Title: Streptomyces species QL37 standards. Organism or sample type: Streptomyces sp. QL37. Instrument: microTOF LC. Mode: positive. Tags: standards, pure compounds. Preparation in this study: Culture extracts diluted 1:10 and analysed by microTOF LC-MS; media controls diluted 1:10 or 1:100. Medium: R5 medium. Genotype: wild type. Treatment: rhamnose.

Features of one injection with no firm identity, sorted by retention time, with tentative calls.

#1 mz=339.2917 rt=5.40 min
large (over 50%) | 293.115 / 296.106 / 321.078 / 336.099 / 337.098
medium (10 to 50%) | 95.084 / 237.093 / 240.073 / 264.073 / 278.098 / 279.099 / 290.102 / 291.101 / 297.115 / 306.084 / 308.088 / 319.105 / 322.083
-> Composition C21H39O3+; not identified further. This scan alone may not settle the call. Some main peaks are unassigned, so the spectrum may be mixed.

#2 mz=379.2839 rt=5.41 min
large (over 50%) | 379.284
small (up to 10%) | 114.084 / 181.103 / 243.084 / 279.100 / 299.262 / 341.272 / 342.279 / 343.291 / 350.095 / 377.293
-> Composition C21H40NaO4+; not identified further. This ion alone may not settle the call.

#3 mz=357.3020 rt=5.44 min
large (over 50%) | 247.243 [C18H31+] / 339.291 [C21H39O3+ loss of H2O]
medium (10 to 50%) | 93.067 / 95.083 / 97.097 / 107.083 / 109.101 [C8H13+] / 121.099 / 135.114 / 149.133 [C11H17+] / 265.254 [C18H33O+ loss of C3H8O3] / 340.295 / 355.272
small (up to 10%) | 91.049 / 123.115 / 163.148 [C12H19+] / 248.244 / 266.260
-> Composition C21H41O4+; not identified further. This scan alone may not settle the call.

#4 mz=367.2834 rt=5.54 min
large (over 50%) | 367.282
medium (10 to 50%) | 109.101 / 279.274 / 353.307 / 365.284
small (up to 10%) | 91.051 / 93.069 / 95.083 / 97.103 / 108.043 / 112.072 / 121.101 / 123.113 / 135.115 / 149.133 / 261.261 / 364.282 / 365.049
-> Composition C20H40NaO4+; not identified further. This ion alone may not settle the call.

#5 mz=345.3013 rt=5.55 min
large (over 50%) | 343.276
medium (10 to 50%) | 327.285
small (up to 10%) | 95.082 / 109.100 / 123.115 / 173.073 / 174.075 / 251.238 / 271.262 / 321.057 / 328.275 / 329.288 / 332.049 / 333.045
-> Ion formula probably C20H41O4+. Some main peaks are unassigned, so the spectrum may be mixed.

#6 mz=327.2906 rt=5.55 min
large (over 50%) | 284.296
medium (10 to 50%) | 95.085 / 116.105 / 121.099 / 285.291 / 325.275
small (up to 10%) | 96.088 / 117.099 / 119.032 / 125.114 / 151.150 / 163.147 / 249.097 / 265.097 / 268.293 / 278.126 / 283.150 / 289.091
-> Ion formula probably C20H39O3+. This scan alone may not settle the call. Some main peaks are unassigned, so the spectrum may be mixed.

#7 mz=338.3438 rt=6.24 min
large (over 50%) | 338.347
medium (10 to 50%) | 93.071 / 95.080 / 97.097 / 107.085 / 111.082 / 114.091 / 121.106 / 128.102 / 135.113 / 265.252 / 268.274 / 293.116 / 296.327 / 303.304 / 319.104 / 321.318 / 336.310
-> Mass differences fit NH3 to 321.318, H2O + NH3 to 303.304. Low-mass fragments fit 93.071 C7H9+. No formula scored well. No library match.

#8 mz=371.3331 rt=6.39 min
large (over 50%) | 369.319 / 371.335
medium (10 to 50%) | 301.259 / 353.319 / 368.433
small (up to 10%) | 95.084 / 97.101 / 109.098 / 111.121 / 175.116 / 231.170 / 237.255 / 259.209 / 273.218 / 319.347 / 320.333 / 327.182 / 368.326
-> Mass differences fit H2O to 353.319. Tentative formulas, best first: C26H43O+, score 0.82. Assuming C26H43O+: peaks explained: 353.319 C26H41+, 237.255 C17H33+, 97.101 C7H13+, 95.084 C7H11+. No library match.

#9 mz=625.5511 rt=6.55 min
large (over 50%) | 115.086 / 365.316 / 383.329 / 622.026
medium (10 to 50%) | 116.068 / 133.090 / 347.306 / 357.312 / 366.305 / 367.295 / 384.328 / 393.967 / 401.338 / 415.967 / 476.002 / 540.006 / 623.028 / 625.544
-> Composition C37H73N2O5+; not identified further.

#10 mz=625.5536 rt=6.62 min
large (over 50%) | 115.085 / 365.319 [C22H41N2O2+] / 366.303 [C22H40NO3+] / 383.329 [C22H43N2O3+] / 622.030
medium (10 to 50%) | 116.071 [C5H10NO2+] / 133.095 [C5H13N2O2+] / 251.244 / 347.311 / 348.311 [C19H42NO4+] / 351.306 / 357.312 [C20H41N2O3+] / 367.308 / 384.324 / 401.345 / 540.006 / 623.031 / 625.552 [C37H73N2O5+ (precursor)]
-> Ion C37H73N2O5+, likely [M+H]+ of C37H72N2O5; structure open. Likely class: Carboxylic acids and derivatives.
Ranked candidates for C37H72N2O5 [M+H]+: 0.19 Ornithine-containing lipid, CC(C)CCCCCCCCCCCC(=O)OC(CCCCCCCCCCCC(C)C)CC(=O)NC(CCCN)C(=O)O; 0.81 not listed

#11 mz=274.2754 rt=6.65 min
large (over 50%) | 274.276 [C16H36NO2+ (precursor)]
medium (10 to 50%) | 256.262 [C16H34NO+ loss of H2O]
small (up to 10%) | 230.255 / 254.246
-> Ion formula probably C16H36NO2+.

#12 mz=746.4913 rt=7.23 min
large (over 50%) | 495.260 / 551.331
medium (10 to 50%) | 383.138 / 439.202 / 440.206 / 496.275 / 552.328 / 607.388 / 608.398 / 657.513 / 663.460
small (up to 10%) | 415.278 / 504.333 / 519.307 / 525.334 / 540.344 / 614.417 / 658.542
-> Tentative formulas, best first: C39H74NO8P2+, score 0.10. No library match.

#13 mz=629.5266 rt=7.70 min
large (over 50%) | 629.528 [C37H70N2NaO4+ (precursor)]
medium (10 to 50%) | 387.299 [C22H40N2NaO2+] / 388.302
small (up to 10%) | 163.045 / 373.289 / 374.286 / 389.289 / 404.136
-> Ion formula probably C37H70N2NaO4+.

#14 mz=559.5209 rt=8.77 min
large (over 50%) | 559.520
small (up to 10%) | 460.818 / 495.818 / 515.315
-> Composition C34H68N2NaO2+; not identified further. This ion alone may not settle the call.
